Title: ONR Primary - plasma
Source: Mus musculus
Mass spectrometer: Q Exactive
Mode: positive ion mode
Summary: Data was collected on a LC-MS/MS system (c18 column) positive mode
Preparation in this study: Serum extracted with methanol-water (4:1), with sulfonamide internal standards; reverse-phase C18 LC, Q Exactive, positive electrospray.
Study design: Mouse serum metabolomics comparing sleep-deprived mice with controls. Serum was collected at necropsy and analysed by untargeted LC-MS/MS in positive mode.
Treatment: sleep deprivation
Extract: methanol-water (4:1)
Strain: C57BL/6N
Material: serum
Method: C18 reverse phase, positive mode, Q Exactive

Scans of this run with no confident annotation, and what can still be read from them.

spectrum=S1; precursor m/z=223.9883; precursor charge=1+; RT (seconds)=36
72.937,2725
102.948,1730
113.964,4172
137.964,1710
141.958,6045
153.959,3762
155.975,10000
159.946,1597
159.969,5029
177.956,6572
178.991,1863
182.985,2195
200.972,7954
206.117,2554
Reads as inorganic or metal-containing ion.

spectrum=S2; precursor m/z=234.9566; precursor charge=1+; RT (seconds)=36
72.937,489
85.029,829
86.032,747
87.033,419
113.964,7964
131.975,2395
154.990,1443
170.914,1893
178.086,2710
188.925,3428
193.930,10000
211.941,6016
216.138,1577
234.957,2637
Reads as inorganic or metal-containing ion.

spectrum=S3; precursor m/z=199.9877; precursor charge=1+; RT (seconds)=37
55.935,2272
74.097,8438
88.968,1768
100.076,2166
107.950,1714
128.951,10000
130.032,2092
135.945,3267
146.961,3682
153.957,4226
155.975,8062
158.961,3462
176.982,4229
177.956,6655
Reads as inorganic or metal-containing ion.

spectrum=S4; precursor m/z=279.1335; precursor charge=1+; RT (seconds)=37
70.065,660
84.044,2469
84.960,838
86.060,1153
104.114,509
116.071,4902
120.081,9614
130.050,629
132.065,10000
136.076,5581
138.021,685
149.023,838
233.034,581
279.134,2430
Tentatively NC(Cc1ccccc1)C(=O)N1CC(O)CC1C(=O)O or a related isomer (C14H18N2O4, [M+H]+). Likely class: Carboxylic acids and derivatives.
Peak formulas, by exact mass: 279.134 C14H19N2O4+ (precursor); 149.023 C8H5O3+; 136.076 C8H10NO+; 132.065 C5H10NO3+; 130.050 C5H8NO3+; 120.081 C8H10N+; 116.071 C5H10NO2+; 86.060 C4H8NO+; 84.044 C4H6NO+; 70.065 C4H8N+
Structure candidates for C14H18N2O4 [M+H]+, most likely first: NC(Cc1ccccc1)C(=O)N1CC(O)CC1C(=O)O, p=60%; something else, p=40%

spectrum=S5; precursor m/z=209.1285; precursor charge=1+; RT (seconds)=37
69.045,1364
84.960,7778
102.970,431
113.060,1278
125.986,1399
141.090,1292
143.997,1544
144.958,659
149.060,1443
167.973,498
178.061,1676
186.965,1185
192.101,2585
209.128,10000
Tentative composition C11H17N2O2+. This scan alone may not settle the call.

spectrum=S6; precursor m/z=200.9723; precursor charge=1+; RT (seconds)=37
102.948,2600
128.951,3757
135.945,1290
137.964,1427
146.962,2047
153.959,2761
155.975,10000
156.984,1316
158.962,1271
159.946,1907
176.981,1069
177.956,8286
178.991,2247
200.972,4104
Reads as inorganic or metal-containing ion.

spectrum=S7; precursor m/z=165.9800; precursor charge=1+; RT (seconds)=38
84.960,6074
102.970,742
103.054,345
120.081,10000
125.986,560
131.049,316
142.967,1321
Reads as inorganic or metal-containing ion.

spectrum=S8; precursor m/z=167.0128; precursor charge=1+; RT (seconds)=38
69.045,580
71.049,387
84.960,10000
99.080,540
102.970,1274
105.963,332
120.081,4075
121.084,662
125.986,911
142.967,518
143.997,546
Reads as calcium adduct ion (CaC5H7N2O2+).

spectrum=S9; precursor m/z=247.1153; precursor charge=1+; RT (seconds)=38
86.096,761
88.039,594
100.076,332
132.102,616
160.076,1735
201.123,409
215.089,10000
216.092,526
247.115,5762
Neutral losses: CH4O to 215.089. Small ions: 88.039 C3H6NO2+, 86.096 C5H12N+.

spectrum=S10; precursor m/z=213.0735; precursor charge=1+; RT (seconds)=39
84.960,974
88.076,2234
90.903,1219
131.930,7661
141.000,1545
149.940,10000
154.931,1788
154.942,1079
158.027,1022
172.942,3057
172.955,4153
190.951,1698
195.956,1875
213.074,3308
Not annotated.

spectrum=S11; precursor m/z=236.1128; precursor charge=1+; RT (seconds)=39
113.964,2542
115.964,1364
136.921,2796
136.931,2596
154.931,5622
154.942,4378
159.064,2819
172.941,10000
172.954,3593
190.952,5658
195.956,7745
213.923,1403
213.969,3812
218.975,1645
Reads as inorganic or metal-containing ion.

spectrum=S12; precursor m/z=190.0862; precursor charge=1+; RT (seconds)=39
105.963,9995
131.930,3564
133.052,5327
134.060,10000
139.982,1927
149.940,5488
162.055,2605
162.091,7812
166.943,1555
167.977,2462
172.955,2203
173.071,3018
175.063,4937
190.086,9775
Tentative composition C11H12NO2+.

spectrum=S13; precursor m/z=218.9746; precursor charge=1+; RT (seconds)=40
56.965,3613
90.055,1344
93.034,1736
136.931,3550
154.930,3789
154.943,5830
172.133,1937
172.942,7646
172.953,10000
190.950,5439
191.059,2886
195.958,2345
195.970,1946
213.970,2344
Reads as inorganic or metal-containing ion.

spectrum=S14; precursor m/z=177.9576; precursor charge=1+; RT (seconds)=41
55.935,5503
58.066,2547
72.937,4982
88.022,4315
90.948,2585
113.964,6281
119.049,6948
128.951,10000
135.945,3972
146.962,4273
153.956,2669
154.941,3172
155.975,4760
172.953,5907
Reads as inorganic or metal-containing ion.

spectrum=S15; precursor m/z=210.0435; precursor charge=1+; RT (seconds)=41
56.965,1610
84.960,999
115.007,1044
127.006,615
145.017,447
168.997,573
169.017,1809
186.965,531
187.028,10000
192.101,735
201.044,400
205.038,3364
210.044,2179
Reads as calcium adduct ion (CaC8H12NO3+).

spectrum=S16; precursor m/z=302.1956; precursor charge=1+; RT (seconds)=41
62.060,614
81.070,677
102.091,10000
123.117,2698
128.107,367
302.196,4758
Tentatively CC1(C)CC(OC(=O)CCC(=O)O)CC(C)(C)N1CCO (C15H27NO5, [M+H]+).
Peak formulas, by exact mass: 302.196 C15H28NO5+ (precursor); 123.117 C9H15+; 102.091 C5H12NO+; 81.070 C6H9+; 62.060 C2H8NO+
Structure candidates for C15H27NO5 [M+H]+, most likely first: CC1(C)CC(OC(=O)CCC(=O)O)CC(C)(C)N1CCO, p=66%; CC1(C)CC(O)CC(C)(C)N1CCOC(=O)CCC(=O)O, p=5%; CCON1C(C)(C)CC(OC(=O)CCC(=O)O)CC1(C)C, p=4%; CC(O)N1C(C)(C)CC(OC(=O)CCC(=O)O)CC1(C)C, p=3%; something else, p=22%

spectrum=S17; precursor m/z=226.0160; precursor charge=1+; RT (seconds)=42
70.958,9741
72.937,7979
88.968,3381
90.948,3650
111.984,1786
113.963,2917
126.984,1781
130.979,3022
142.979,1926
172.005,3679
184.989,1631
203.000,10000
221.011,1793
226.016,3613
Reads as inorganic or metal-containing ion.

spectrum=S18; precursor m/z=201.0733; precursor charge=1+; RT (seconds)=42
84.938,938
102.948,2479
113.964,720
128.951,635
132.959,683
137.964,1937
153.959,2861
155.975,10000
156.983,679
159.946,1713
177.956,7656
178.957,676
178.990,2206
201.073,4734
Reads as inorganic or metal-containing ion.

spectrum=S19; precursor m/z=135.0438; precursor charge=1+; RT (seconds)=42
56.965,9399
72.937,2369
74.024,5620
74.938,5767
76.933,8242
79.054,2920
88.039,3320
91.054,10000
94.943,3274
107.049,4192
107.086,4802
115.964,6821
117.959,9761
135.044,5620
The ion is C8H7O2+. This scan alone may not settle the call. Much of the strong signal is not assigned to this ion.

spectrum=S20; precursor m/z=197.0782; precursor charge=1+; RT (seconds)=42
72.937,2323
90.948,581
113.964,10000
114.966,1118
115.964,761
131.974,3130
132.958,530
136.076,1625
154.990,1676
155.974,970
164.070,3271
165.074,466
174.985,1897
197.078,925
Reads as inorganic or metal-containing ion.

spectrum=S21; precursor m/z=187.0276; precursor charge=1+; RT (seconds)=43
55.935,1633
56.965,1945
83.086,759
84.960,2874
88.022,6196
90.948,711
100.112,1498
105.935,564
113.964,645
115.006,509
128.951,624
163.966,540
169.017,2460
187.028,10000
Reads as calcium adduct ion (CaC6H11O4+).

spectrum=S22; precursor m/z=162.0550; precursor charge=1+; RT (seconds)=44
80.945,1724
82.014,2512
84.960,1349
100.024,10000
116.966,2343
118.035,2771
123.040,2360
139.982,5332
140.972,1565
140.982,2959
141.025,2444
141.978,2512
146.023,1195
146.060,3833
Tentative composition C9H8NO2+. This scan alone may not settle the call. Much of the strong signal is not assigned to this ion.

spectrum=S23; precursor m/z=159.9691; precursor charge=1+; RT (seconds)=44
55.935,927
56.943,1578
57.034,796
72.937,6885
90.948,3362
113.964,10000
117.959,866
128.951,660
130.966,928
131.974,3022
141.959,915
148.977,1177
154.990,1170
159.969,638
Reads as inorganic or metal-containing ion.

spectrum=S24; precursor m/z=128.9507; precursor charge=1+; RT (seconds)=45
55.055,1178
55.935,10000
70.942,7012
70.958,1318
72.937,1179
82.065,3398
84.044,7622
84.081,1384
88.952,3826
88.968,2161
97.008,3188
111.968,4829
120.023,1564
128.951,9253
Reads as inorganic or metal-containing ion.

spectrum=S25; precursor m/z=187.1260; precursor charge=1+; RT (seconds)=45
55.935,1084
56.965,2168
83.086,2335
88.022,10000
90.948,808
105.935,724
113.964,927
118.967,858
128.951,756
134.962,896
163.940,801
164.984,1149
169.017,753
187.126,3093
Tentative composition C9H19N2S+. The call may need more than this one scan.
Peak formulas, by exact mass: 187.126 C9H19N2S+ (precursor); 88.022 C3H6NS+ (loss of C6H13N); 83.086 C6H11+
Structure candidates for C9H18N2S [M+H]+, most likely first: 3-cyclohexyl-1,1-dimethylthiourea, CN(C)C(=S)NC1CCCCC1, p=41%; something else, p=59%

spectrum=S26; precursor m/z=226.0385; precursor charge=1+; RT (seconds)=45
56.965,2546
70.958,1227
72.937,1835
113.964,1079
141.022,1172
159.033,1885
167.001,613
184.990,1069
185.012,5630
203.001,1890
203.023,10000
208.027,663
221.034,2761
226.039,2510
Reads as metal adduct ion.

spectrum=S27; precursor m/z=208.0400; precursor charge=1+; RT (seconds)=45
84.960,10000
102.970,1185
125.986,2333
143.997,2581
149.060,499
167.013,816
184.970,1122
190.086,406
Reads as calcium adduct ion (CaC7H10N3O2+).

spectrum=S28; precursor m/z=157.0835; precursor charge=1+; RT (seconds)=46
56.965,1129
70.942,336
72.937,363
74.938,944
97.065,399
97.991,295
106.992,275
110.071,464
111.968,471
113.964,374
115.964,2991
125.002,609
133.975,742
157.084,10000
The ion is C6H14NaO3+. This ion alone may not settle the call.

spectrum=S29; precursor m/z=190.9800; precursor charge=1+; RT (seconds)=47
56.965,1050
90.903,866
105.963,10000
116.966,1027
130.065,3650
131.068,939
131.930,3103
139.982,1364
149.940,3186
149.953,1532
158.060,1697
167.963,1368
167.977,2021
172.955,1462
Reads as inorganic or metal-containing ion.
